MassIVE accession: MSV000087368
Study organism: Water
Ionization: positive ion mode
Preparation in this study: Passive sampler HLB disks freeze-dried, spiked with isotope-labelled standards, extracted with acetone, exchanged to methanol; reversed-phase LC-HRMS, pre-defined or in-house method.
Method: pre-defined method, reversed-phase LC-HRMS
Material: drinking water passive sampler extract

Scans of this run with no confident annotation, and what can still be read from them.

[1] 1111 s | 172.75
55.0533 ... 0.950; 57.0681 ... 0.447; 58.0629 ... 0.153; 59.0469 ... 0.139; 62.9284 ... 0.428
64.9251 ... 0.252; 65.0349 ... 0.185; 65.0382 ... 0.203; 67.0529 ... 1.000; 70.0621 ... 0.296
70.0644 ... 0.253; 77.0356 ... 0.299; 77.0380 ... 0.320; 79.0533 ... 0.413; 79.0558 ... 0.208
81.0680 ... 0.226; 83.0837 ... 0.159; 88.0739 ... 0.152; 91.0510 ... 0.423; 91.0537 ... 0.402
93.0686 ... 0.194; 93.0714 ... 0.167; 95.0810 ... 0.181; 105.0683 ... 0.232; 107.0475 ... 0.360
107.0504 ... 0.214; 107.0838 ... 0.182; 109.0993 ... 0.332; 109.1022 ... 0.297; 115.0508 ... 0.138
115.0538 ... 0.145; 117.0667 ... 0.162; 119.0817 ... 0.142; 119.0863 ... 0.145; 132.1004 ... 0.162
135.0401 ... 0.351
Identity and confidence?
Unknown.

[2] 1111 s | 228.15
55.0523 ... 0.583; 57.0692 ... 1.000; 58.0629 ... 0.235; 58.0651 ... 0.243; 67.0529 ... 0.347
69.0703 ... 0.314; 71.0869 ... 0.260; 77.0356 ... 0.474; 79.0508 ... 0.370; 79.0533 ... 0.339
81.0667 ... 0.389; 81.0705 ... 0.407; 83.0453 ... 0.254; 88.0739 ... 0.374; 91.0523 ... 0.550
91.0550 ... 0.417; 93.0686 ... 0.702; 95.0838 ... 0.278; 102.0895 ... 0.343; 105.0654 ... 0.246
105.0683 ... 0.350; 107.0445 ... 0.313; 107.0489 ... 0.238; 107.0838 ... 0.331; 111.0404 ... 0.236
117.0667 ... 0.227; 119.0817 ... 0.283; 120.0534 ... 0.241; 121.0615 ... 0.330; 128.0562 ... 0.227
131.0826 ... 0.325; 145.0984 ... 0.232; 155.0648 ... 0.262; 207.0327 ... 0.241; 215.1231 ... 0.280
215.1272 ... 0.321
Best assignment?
Low-mass fragments fit 69.0703 C5H9+, 58.0651 C3H8N+.

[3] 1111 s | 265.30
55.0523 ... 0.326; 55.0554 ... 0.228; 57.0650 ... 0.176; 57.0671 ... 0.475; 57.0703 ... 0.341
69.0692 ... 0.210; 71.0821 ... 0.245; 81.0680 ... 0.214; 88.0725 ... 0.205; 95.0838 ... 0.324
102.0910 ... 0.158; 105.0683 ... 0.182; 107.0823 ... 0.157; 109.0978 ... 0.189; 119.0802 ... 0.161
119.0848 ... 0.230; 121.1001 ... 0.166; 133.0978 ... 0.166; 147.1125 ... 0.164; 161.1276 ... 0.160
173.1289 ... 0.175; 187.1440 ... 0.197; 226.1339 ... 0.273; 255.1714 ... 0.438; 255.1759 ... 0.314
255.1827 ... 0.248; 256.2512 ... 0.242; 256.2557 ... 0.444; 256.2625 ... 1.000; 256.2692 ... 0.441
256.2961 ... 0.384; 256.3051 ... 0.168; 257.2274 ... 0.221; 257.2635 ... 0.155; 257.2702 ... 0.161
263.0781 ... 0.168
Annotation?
Low-mass fragments fit 57.0703 C4H9+.

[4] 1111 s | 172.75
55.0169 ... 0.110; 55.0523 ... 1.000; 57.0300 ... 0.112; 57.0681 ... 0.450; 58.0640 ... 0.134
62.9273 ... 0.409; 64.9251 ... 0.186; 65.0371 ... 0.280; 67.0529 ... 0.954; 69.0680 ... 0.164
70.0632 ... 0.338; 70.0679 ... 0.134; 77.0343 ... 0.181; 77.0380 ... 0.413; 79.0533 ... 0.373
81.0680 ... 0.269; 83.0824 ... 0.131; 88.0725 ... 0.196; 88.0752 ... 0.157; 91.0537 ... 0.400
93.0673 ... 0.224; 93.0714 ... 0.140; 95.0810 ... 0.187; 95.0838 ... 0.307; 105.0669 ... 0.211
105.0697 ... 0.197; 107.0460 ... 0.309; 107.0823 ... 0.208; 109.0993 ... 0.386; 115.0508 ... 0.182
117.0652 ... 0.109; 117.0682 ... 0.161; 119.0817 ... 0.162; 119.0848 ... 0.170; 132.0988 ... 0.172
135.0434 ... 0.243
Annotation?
Unknown.

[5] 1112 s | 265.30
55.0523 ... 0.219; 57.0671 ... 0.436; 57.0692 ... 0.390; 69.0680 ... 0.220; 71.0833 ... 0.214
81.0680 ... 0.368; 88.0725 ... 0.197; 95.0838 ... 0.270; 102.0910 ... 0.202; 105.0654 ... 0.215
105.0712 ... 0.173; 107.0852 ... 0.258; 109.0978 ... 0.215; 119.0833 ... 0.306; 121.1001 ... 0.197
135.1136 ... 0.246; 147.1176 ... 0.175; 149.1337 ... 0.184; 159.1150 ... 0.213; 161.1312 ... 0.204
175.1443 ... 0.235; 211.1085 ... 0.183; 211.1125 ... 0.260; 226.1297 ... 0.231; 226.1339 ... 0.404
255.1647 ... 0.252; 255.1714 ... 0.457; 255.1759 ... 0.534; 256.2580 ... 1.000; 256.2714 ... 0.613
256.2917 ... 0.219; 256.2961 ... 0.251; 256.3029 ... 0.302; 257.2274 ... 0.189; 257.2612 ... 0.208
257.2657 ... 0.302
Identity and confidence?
No annotation.

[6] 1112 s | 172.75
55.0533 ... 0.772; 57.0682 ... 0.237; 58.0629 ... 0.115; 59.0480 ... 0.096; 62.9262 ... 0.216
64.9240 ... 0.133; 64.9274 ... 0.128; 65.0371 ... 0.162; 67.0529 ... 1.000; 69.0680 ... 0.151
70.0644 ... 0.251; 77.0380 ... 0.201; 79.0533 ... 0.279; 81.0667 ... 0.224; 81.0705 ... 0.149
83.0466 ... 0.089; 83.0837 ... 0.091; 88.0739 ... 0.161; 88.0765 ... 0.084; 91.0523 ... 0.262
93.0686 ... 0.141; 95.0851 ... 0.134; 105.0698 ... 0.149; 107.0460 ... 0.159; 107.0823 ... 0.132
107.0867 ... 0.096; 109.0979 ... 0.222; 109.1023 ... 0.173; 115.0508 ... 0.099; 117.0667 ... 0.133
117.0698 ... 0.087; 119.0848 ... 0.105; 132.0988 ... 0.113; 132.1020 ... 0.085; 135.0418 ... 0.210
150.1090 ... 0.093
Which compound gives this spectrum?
No confident match or formula.

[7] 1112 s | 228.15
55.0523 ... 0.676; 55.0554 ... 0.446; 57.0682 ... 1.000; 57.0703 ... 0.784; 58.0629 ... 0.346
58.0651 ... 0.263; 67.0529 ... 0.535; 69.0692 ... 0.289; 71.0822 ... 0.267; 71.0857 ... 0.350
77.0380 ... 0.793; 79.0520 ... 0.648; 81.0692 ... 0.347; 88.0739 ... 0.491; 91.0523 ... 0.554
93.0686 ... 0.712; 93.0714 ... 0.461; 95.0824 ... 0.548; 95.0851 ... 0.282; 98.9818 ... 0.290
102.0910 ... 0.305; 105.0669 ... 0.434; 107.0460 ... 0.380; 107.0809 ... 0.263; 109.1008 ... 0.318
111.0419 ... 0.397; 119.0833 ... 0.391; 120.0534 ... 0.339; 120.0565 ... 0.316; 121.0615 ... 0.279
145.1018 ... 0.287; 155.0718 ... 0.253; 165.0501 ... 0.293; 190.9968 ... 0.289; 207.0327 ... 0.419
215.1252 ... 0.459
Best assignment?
Low-mass fragments fit 109.1008 C8H13+, 95.0851 C7H11+, 71.0857 C5H11+, 58.0651 C3H8N+, 57.0703 C4H9+.

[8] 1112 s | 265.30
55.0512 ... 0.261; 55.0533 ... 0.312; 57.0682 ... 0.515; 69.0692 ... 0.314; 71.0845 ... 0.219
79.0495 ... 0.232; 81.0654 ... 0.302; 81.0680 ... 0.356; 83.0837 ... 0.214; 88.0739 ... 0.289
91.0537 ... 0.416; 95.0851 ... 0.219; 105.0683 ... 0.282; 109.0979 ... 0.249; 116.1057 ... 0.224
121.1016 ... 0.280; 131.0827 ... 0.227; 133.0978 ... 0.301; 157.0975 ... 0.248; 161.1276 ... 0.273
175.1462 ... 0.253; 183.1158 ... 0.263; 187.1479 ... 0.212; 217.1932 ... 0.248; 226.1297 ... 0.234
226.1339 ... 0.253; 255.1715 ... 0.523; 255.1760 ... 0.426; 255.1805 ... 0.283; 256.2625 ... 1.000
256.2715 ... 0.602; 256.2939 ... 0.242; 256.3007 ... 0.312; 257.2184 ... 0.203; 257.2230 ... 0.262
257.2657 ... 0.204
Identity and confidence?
No annotation.

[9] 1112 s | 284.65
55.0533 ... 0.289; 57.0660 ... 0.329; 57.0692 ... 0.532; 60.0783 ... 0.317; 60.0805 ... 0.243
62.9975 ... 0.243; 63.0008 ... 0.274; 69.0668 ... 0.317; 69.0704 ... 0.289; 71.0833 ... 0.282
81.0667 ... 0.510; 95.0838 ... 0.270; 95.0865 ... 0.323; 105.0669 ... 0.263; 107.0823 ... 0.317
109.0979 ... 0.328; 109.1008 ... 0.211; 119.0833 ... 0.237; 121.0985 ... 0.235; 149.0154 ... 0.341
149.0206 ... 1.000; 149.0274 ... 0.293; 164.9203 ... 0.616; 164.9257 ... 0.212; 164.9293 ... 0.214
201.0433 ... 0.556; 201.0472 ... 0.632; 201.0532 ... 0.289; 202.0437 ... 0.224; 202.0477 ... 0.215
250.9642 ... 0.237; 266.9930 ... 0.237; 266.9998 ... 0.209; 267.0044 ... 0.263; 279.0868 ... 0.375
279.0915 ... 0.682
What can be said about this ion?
Low-mass fragments fit 69.0704 C5H9+, 60.0805 C3H10N+.

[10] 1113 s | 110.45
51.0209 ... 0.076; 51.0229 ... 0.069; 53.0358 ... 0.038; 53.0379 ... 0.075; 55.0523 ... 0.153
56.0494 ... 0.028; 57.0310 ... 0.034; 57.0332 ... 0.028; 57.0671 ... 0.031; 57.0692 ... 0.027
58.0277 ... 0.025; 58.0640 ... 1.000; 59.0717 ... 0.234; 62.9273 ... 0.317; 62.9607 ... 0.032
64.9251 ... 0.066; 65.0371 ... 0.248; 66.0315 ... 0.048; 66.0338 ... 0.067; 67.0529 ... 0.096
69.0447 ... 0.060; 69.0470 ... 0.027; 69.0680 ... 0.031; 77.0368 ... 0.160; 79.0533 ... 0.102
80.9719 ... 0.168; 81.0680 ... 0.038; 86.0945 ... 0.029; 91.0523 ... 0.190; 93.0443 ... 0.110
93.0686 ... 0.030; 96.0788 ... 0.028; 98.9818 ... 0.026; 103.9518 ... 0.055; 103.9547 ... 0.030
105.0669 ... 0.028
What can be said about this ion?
No confident match or formula.

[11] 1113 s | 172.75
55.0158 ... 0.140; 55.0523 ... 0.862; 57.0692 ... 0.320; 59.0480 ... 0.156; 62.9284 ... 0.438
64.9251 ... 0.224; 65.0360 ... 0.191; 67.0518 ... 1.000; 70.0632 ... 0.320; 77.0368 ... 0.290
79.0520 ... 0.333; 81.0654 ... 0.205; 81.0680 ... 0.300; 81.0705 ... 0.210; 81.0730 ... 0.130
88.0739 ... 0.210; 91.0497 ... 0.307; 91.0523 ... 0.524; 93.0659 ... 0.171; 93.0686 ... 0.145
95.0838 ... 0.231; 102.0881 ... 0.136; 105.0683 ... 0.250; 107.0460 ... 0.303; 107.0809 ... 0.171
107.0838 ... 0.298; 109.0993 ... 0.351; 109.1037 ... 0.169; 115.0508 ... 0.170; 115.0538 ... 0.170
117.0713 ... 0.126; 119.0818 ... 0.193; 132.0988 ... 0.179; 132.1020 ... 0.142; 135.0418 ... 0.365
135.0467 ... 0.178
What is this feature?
Unknown.

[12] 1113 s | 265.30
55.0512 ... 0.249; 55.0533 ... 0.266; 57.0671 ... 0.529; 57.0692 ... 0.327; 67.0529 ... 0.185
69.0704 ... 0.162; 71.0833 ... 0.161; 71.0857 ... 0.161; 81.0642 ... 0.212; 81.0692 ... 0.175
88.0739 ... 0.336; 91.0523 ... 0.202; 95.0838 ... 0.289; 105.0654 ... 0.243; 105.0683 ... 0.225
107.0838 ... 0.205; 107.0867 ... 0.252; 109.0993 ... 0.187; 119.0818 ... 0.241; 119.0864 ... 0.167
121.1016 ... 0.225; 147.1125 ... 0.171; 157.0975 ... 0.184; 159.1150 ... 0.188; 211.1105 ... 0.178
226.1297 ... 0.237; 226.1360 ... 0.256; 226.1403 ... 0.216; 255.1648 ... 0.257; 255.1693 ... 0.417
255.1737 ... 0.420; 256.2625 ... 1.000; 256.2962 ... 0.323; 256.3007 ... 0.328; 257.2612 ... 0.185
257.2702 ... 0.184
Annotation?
No confident match or formula.

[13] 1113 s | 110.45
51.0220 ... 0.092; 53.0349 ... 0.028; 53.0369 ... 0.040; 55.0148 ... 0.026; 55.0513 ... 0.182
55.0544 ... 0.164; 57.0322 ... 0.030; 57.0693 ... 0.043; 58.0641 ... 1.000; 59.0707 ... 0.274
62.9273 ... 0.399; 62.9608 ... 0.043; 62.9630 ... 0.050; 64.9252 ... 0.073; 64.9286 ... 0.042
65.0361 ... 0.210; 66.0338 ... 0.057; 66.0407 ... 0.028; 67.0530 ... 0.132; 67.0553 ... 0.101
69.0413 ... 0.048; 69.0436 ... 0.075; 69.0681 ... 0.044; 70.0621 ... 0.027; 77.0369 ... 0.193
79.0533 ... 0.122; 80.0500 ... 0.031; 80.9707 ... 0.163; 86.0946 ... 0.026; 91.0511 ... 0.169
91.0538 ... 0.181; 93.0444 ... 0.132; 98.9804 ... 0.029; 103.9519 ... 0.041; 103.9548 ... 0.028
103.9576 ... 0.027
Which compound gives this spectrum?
No confident match or formula.

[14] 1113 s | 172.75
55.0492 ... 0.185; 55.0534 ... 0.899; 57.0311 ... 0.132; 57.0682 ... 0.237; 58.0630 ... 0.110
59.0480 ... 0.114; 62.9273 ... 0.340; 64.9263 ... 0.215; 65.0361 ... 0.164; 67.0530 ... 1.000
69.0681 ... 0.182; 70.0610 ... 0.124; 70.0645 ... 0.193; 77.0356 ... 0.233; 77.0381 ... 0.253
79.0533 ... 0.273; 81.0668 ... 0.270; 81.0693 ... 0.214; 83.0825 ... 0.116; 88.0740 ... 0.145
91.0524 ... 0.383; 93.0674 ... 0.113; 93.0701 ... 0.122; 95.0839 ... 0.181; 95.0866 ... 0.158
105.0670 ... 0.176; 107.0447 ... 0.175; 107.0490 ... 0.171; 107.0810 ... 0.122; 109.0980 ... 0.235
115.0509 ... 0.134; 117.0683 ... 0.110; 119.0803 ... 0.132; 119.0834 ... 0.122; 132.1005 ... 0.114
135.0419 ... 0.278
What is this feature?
Unassigned.

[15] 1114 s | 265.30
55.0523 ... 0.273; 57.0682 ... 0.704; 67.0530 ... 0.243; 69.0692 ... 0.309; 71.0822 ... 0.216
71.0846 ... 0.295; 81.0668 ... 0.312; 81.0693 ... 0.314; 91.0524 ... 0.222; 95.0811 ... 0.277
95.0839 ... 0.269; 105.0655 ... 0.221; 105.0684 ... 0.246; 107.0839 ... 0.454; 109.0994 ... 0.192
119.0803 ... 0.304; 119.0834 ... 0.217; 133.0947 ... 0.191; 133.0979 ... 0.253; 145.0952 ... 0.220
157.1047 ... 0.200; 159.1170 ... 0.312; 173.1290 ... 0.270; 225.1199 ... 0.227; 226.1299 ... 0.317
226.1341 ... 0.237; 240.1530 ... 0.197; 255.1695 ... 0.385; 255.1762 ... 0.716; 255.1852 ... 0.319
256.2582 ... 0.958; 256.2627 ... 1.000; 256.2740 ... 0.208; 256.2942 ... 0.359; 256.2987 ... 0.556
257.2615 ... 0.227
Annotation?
No annotation.

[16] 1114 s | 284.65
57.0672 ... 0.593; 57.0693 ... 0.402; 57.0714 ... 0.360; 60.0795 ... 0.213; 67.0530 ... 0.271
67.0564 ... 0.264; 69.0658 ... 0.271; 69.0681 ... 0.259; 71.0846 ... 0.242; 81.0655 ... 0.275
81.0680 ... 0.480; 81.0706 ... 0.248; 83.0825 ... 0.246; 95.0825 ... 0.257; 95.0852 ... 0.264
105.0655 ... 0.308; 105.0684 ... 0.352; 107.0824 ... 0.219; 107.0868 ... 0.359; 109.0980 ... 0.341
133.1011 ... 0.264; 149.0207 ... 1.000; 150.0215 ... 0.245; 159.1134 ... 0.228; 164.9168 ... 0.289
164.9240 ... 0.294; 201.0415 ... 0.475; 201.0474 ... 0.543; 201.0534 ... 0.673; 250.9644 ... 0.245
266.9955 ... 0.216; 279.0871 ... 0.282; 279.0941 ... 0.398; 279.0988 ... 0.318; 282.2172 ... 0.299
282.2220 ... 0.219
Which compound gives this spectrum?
Not annotated.
